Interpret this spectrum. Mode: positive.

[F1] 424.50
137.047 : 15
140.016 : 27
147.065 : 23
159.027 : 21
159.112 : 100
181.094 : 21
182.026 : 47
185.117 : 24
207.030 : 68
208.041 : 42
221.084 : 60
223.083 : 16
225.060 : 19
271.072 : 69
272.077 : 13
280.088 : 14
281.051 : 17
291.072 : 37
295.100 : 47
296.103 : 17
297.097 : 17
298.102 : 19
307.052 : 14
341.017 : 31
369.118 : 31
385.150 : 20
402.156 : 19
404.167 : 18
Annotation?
Reads as siloxane background ion. This scan alone may not settle the call. Estimated probability 0.93. RT 320 s.

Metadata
Organism or sample type: Homo sapiens
Instrument: TripleTOF 5600+
Method: SWATH positive mode
Material: serum
Clinical group: NASH without carcinoma
Title: Metabolomics and Lipidomics Screening Reveal Reprogrammed Signaling Pathways toward Cancer Development in Non-Alcoholic Steatohepatitis
Accession: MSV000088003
